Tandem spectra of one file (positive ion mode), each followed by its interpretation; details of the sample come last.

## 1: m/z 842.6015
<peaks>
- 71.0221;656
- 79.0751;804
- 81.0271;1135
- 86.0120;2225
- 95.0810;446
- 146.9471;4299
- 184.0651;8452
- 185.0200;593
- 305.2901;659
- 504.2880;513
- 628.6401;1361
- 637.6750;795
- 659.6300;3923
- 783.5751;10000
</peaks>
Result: Best ion formula, uncertain: C48H86NNaO7P+. A better scan would help confirm this. Elutes at 27.0 min.

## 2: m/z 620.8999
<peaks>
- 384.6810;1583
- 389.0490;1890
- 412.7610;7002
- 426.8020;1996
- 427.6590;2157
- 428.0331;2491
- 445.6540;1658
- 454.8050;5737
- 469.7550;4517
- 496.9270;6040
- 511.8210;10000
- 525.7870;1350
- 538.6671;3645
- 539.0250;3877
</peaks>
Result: Likely inorganic or metal-containing ion. (p = 0.65). Elutes at 27.0 min.

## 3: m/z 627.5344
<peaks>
- 131.1680;548
- 133.1591;1060
- 135.1501;334
- 145.1671;330
- 147.1331;499
- 157.1290;322
- 161.1730;357
- 171.1711;331
- 175.1100;333
- 203.2540;1448
- 267.3300;562
- 269.2881;375
- 341.3040;10000 [C21H41O3+]
- 395.3781;782
</peaks>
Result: Best ion formula, uncertain: C41H71O4+. Elutes at 27.0 min.

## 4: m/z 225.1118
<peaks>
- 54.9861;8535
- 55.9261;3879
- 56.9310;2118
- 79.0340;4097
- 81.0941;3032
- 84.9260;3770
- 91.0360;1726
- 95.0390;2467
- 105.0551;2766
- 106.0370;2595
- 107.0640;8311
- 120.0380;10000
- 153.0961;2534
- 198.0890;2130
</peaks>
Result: Best ion formula, uncertain: C12H17O4+. A better scan would help confirm this. Some main peaks are unassigned, so the spectrum may be mixed. Elutes at 27.0 min.

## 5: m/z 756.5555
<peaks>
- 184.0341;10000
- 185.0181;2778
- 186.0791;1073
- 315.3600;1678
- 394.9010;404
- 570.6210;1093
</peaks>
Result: Best ion formula, uncertain: C42H79NO8P+. A better scan would help confirm this. Elutes at 27.0 min.

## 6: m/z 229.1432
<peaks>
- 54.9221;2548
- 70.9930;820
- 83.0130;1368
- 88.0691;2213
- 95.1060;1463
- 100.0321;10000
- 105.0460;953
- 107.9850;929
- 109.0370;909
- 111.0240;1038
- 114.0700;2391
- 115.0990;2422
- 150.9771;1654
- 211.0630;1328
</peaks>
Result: Not annotated. Elutes at 27.0 min.

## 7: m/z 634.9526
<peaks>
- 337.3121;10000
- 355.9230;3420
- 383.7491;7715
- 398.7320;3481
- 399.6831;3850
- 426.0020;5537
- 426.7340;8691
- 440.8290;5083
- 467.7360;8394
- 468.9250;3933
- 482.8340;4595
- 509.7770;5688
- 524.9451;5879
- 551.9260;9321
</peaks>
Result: Likely inorganic or metal-containing ion. (p = 0.65). Elutes at 27.0 min.

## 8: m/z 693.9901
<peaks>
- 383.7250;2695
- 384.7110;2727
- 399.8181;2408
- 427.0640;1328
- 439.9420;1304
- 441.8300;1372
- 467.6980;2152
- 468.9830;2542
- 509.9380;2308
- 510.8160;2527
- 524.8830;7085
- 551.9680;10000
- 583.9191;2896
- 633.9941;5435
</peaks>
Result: Likely inorganic or metal-containing ion. (p = 0.65). Elutes at 27.0 min.

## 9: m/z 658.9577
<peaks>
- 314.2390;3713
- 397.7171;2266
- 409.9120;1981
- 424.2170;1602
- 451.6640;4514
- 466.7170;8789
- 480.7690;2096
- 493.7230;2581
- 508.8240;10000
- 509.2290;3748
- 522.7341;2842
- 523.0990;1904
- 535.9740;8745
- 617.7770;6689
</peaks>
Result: Likely inorganic or metal-containing ion. (p = 0.65). Elutes at 27.0 min.

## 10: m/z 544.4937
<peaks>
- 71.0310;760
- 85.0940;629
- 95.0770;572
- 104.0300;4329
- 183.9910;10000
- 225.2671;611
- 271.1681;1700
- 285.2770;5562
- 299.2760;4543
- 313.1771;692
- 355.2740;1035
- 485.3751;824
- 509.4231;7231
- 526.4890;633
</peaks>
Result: Best ion formula, uncertain: C32H66NO5+. Some main peaks are unassigned, so the spectrum may be mixed. Elutes at 27.0 min.

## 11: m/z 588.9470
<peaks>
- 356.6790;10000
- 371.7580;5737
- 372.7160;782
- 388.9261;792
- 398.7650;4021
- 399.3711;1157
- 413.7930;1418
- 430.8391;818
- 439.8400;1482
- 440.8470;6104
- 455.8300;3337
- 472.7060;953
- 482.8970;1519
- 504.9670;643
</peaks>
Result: Likely inorganic or metal-containing ion. (p = 0.65). Elutes at 27.1 min.

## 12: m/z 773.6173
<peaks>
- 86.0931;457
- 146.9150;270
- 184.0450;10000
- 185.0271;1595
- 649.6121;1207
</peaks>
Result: Best ion formula, uncertain: C43H86N2O7P+. Elutes at 27.1 min.

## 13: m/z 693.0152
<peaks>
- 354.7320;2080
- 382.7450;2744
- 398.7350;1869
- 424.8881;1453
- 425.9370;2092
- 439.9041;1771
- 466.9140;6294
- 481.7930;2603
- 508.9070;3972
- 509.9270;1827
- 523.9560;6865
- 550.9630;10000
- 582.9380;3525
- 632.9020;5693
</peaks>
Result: Likely inorganic or metal-containing ion. (p = 0.65). Elutes at 27.1 min.

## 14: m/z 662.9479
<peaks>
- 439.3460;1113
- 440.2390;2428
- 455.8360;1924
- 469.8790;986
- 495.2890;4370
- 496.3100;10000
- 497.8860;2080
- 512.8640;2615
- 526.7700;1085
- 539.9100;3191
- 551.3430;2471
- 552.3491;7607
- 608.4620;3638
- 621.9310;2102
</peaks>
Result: Likely inorganic or metal-containing ion. A better scan would help confirm this. (p = 0.77). Elutes at 27.1 min.

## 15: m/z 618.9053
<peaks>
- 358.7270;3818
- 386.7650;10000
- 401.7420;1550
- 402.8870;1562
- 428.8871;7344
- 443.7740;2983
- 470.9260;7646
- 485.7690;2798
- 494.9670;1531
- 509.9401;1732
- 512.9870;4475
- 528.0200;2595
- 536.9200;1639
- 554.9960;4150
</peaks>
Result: Likely inorganic or metal-containing ion. (p = 0.65). Elutes at 27.1 min.

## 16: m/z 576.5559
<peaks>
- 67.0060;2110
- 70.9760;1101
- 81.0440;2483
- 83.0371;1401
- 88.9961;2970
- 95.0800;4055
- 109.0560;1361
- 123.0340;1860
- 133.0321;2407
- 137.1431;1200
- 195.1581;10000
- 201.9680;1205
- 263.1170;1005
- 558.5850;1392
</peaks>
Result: No confident match or formula. Elutes at 27.1 min.

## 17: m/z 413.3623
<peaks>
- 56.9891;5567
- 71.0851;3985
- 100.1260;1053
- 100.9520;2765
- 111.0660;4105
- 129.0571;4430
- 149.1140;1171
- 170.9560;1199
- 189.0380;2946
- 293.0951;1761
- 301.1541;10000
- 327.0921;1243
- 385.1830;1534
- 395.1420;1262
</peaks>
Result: No annotation. Elutes at 27.1 min.

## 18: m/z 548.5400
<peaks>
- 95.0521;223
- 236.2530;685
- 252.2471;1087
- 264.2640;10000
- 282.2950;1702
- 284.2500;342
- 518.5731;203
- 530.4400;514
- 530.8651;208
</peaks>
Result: Best ion formula, uncertain: C36H70NO2+. Some main peaks are unassigned, so the spectrum may be mixed. Elutes at 27.1 min.

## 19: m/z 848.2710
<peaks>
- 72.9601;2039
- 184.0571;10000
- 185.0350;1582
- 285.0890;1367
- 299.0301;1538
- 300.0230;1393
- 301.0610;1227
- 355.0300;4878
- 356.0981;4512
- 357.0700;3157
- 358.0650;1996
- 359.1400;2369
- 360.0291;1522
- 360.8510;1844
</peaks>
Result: Likely siloxane background ion. A better scan would help confirm this. (p = 0.93). Elutes at 27.1 min.

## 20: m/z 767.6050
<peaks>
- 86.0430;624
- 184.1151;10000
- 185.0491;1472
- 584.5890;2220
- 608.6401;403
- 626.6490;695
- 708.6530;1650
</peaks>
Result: Ion formula C42H85N2NaO6P+; adduct and structure open. Another ion of the same compound would help confirm this. Some main peaks are unassigned, so the spectrum may be mixed. Elutes at 27.1 min.

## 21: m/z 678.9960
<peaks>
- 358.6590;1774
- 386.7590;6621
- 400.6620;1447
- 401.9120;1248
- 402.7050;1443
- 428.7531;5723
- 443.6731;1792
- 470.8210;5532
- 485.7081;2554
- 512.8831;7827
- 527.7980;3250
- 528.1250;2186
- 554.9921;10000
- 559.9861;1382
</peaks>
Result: Likely inorganic or metal-containing ion. (p = 0.65). Elutes at 27.1 min.

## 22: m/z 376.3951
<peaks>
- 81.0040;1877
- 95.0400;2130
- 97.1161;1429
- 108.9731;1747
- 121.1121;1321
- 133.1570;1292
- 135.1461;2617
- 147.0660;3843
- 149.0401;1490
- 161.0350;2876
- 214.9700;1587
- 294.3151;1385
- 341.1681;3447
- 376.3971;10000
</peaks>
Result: Not annotated. Elutes at 27.1 min.

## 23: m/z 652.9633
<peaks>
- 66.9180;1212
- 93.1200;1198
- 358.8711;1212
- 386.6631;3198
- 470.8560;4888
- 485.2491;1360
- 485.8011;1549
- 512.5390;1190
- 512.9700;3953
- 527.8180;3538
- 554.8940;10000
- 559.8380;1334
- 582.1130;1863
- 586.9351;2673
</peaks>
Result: Likely inorganic or metal-containing ion. (p = 0.65). Elutes at 27.1 min.

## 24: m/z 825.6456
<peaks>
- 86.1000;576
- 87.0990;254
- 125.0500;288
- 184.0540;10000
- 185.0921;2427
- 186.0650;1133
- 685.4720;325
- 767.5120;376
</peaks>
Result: Best ion formula, uncertain: C45H91N2NaO7P+. Another ion of the same compound would help confirm this. Elutes at 27.1 min.

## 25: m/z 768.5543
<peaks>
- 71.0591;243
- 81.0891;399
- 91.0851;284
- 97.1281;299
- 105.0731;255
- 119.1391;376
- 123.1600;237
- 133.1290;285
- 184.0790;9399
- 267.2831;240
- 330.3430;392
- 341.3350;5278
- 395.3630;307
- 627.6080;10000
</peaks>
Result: Ion formula C43H79NO8P+; adduct and structure open. A better scan would help confirm this. Some main peaks are unassigned, so the spectrum may be mixed. Elutes at 27.1 min.

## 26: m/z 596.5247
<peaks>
- 83.1040;771
- 184.0231;693
- 213.1491;605
- 265.3070;548
- 299.2581;10000 [C18H35O3+]
- 299.7650;736
- 311.2030;825
- 337.2730;6637 [C21H37O3+]
- 472.8490;709
- 506.9900;546
- 525.4800;544
- 543.4321;1241
- 561.4230;6341
- 561.7820;3620
</peaks>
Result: C36H70NO5+; most likely C36H66O5 as [M+NH4]+. No structure assigned. Class: Glycerolipids. (p = 0.85). Elutes at 27.1 min.

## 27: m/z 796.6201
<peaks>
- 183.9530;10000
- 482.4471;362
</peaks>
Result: Best ion formula, uncertain: C46H87NO7P+. Another ion of the same compound would help confirm this. Some main peaks are unassigned, so the spectrum may be mixed. Elutes at 27.2 min.

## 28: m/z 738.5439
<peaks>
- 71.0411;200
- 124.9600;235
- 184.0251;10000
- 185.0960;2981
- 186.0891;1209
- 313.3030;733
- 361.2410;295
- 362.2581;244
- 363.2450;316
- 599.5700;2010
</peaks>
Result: Ion formula C42H77NO7P+; adduct and structure open. A better scan would help confirm this. Elutes at 27.2 min.

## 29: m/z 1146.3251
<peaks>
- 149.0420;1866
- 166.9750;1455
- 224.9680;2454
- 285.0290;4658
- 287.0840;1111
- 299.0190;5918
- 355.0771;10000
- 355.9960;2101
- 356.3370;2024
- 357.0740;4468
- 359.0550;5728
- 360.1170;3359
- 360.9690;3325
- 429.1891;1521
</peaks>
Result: Likely siloxane background ion. A better scan would help confirm this. (p = 0.93). Elutes at 27.2 min.

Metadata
Sample origin: Homo sapiens
Acquired on: Orbitrap Eclipse
Method: MS/MS in quadrupole linear ion trap
Material: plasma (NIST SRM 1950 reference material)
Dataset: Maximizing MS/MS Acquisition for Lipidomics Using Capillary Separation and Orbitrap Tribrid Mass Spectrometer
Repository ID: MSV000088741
